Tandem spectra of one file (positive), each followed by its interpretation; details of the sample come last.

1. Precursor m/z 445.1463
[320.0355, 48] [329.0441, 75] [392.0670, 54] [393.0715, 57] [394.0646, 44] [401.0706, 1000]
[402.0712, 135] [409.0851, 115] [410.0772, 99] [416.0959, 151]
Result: The ion is C21H26NaO9+. Another ion of the same compound would help confirm this. Some main peaks are unassigned, so the spectrum may be mixed. tR 5.4 min.

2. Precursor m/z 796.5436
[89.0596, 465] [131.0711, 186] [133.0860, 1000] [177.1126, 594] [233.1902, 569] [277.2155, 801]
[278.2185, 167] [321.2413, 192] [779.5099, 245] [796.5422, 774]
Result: [M+NH4]+ of C40H74O14; best candidate, uncertain: Triton X-100.13, CC(C)(C)CC(C)(C)c1ccc(OCCOCCOCCOCCOCCOCCOCCOCCOCCOCCOCCOCCOCCO)cc1. Estimated probability 0.53. tR 6.9 min.
Peak assignments: 796.5422 = precursor; 321.2413 = C20H33O3+; 277.2155 = C18H29O2+; 233.1902 = C16H25O+; 177.1126 = C8H17O4+; 133.0860 = C6H13O3+; 131.0711 = C6H11O3+; 89.0596 = C4H9O2+
Possible structures for C40H74O14 [M+NH4]+ (probability): Triton X-100.13, CC(C)(C)CC(C)(C)c1ccc(OCCOCCOCCOCCOCCOCCOCCOCCOCCOCCOCCOCCOCCO)cc1 0.53; CCCCCCCCc1ccc(OCCOCCOCCOCCOCCOCCOCCOCCOCCOCCOCCOCCOCCO)cc1 0.11; other 0.36

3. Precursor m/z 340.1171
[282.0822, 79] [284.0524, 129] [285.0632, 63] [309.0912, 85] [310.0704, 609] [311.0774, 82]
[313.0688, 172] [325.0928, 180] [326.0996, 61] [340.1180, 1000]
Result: Formula candidates: C19H18NO5+, score 0.70. tR 5.9 min.

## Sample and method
Source given for the study: food metagenome
Instrument: maXis
Preparation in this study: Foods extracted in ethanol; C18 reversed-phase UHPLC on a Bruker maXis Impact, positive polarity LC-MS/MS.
Material: food
Method: C18 RP-UHPLC, positive mode, maXis Impact
Dose: 10x dilution
Extract: ethanol
Data set: FOOD Project - Plate 1
Repository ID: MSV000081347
